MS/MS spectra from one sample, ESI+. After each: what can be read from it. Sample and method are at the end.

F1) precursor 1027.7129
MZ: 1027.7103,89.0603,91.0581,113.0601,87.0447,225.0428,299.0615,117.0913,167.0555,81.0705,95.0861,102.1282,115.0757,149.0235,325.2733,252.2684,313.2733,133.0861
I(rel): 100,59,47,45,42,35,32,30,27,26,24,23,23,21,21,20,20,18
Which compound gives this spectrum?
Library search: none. No formula scored well. By mass alone: 102.1282 C6H16N+, 89.0603 C4H9O2+, 87.0447 C4H7O2+, 81.0705 C6H9+. Commonly read as 89.0603 (polyethylene glycol unit), though other structures fit. Retention time: 3829 s.

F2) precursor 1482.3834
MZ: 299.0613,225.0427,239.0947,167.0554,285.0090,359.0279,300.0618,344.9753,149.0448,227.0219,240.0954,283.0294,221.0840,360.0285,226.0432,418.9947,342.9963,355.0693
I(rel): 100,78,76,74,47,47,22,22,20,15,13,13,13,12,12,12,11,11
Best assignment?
Reads as siloxane background ion. Estimated probability 0.95. Retention time: 3845 s.

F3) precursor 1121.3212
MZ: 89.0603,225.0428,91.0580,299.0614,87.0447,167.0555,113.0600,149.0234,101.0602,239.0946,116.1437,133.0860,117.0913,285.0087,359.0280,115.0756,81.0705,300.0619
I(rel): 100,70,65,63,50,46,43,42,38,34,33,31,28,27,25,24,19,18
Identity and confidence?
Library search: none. No formula scored well. By mass alone: 116.1437 C7H18N+, 89.0603 C4H9O2+, 87.0447 C4H7O2+, 81.0705 C6H9+. Commonly read as 89.0603 (polyethylene glycol unit), though other structures fit. Retention time: 3844 s.

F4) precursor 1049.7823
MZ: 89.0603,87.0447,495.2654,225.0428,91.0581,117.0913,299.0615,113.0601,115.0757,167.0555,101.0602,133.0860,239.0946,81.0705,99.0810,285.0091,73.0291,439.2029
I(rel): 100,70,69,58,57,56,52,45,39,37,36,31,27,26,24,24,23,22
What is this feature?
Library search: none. No formula scored well. By mass alone: 89.0603 C4H9O2+, 87.0447 C4H7O2+, 81.0705 C6H9+, 73.0291 C3H5O2+. Commonly read as 89.0603 (polyethylene glycol unit), though other structures fit. Retention time: 3845 s.

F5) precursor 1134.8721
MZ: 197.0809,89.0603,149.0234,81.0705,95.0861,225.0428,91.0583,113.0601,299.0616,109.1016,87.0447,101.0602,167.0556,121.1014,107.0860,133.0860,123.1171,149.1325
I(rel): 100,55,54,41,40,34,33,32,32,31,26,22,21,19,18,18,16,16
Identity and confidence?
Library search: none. No formula scored well. By mass alone: 89.0603 C4H9O2+, 87.0447 C4H7O2+, 81.0705 C6H9+. Commonly read as 89.0603 (polyethylene glycol unit), though other structures fit. Retention time: 3833 s.

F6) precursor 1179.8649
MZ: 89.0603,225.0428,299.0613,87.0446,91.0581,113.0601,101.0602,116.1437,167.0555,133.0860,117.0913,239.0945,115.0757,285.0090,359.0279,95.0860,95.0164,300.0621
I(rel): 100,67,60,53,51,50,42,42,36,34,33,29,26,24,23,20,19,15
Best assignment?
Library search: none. No formula scored well. By mass alone: 116.1437 C7H18N+, 89.0603 C4H9O2+, 87.0446 C4H7O2+. Commonly read as 89.0603 (polyethylene glycol unit), though other structures fit. Retention time: 3836 s.

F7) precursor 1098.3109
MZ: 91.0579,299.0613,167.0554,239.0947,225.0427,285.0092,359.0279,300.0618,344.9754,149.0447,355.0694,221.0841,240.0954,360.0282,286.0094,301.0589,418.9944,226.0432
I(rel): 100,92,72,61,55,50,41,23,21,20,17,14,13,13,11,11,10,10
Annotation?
Reads as siloxane background ion. Estimated probability 0.95. Retention time: 3848 s.

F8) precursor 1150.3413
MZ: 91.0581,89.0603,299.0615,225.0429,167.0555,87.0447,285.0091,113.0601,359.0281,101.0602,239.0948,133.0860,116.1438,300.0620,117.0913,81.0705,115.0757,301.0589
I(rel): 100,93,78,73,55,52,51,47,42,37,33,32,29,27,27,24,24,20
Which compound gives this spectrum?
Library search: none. No formula scored well. By mass alone: 116.1438 C7H18N+, 89.0603 C4H9O2+, 87.0447 C4H7O2+, 81.0705 C6H9+. Commonly read as 89.0603 (polyethylene glycol unit), though other structures fit. Retention time: 3836 s.

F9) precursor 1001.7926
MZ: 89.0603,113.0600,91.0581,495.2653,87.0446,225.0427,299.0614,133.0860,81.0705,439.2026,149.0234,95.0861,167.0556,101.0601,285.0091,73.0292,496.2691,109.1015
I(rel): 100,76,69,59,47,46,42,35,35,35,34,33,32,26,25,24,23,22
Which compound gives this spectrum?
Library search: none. No formula scored well. By mass alone: 89.0603 C4H9O2+, 87.0446 C4H7O2+, 81.0705 C6H9+, 73.0292 C3H5O2+. Commonly read as 89.0603 (polyethylene glycol unit), though other structures fit. Retention time: 3830 s.

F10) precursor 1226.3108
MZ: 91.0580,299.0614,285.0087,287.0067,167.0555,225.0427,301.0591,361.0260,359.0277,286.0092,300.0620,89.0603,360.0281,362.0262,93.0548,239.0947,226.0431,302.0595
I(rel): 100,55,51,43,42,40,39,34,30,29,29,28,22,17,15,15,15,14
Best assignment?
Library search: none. No formula scored well. By mass alone: 93.0548 C3H9O3+, 89.0603 C4H9O2+. Commonly read as 89.0603 (polyethylene glycol unit), though other structures fit. Retention time: 3838 s.

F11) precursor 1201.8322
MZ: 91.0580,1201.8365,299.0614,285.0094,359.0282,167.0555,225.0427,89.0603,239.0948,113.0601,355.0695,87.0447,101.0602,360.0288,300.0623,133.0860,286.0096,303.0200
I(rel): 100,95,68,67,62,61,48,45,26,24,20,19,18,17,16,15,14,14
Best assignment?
Reads as siloxane background ion. Estimated probability 0.95. Retention time: 3832 s.

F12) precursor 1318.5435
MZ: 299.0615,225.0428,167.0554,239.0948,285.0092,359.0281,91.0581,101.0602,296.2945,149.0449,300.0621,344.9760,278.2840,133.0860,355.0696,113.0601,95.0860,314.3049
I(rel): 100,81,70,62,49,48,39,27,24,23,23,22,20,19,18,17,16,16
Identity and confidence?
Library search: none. No formula scored well. Retention time: 3848 s.

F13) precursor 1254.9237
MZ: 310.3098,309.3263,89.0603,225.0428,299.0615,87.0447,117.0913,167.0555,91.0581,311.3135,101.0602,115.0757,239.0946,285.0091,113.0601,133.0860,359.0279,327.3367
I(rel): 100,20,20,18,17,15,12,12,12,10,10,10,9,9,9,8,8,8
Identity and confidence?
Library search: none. No formula scored well. By mass alone: 89.0603 C4H9O2+, 87.0447 C4H7O2+. Commonly read as 89.0603 (polyethylene glycol unit), though other structures fit. Retention time: 3838 s.

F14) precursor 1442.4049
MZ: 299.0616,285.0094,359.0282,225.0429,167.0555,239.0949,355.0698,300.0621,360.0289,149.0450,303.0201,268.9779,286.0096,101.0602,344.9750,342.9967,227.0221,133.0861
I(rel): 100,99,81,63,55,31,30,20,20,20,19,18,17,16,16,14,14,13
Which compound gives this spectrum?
Reads as siloxane background ion. Estimated probability 0.95. Retention time: 3839 s.

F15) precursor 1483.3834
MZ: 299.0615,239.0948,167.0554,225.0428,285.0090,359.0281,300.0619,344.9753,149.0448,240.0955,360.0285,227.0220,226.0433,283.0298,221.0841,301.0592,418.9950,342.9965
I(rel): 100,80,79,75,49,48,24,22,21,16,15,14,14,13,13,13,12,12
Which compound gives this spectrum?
Reads as siloxane background ion. Estimated probability 0.95. Retention time: 3833 s.

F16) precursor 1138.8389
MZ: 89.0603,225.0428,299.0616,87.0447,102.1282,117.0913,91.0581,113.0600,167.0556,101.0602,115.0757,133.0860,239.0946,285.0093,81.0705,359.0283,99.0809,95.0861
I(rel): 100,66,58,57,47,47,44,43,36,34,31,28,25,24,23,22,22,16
ann: C4H9O2+,-,-,C4H7O2+,-,C6H13O2+,-,C6H9O2+,C5H11O6+,C5H9O2+,C6H11O2+,-,-,C7H9O12+,C6H9+,-,C6H11O+,C7H11+
Annotation?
Tentative composition C57H120NO20+. This spectrum alone may not be enough to confirm it. Estimated probability 0.54. Retention time: 3844 s.

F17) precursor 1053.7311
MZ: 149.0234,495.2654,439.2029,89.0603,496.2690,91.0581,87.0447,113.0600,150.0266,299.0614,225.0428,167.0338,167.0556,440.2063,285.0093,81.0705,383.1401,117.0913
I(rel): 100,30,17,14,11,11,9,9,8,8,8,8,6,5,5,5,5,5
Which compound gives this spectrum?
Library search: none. No formula scored well. By mass alone: 89.0603 C4H9O2+, 87.0447 C4H7O2+, 81.0705 C6H9+. Retention time: 3833 s.

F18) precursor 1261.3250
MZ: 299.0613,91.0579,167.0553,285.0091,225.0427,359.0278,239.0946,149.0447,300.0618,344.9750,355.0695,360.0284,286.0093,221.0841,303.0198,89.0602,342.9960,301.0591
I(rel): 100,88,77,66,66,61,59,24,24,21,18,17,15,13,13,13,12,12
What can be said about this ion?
Reads as siloxane background ion. Estimated probability 0.95. Retention time: 3831 s.

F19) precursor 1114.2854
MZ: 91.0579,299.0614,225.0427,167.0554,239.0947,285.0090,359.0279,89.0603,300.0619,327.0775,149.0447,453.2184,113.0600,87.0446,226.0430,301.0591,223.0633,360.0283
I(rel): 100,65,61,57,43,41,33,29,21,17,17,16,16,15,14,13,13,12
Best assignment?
Reads as siloxane background ion. Estimated probability 0.95. Retention time: 3837 s.

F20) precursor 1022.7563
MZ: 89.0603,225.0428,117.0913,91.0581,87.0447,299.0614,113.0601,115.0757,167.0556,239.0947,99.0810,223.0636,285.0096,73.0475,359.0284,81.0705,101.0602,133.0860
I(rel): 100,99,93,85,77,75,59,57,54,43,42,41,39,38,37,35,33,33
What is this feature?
Reads as siloxane background ion. Estimated probability 0.95. Retention time: 3842 s.

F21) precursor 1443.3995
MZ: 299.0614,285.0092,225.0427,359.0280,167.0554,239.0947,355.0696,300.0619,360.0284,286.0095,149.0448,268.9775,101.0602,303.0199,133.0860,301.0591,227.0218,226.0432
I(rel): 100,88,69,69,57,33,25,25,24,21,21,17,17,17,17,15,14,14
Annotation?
Reads as siloxane background ion. Estimated probability 0.95. Retention time: 3849 s.

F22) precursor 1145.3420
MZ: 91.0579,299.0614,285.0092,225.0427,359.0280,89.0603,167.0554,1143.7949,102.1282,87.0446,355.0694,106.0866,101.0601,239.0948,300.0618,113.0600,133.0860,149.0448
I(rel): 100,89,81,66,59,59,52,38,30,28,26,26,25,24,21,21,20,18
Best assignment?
Reads as siloxane background ion. Estimated probability 0.95. Retention time: 3847 s.

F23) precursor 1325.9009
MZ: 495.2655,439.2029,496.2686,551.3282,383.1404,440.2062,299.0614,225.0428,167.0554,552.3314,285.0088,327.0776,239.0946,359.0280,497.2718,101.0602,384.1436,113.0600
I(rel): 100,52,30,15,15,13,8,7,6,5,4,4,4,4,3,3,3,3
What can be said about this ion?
[2M+H]+ of C42H63O4P; best candidate, uncertain: Tris(2,4-di-tert-butylphenyl)phosphate, CC(C)(C)c1ccc(OP(=O)(Oc2ccc(C(C)(C)C)cc2C(C)(C)C)Oc2ccc(C(C)(C)C)cc2C(C)(C)C)c(C(C)(C)C)c1. This ion alone may not settle the call. Estimated probability 0.69. Retention time: 3839 s.

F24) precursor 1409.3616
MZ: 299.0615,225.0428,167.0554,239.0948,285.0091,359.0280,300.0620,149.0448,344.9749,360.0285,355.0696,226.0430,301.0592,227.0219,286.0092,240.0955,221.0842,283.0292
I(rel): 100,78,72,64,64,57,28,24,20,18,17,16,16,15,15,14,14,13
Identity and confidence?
Reads as siloxane background ion. Estimated probability 0.95. Retention time: 3843 s.

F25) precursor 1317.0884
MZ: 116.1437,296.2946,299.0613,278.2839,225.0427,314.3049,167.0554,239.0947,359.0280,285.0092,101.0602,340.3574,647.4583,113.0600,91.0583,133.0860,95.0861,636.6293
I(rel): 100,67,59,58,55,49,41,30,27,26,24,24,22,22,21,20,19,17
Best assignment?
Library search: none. No formula scored well. By mass alone: 116.1437 C7H18N+. Retention time: 3840 s.

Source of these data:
Source: Theonella swinhoei
MS platform: Q Exactive
Sample metadata: strain: yellow chemotype
Project: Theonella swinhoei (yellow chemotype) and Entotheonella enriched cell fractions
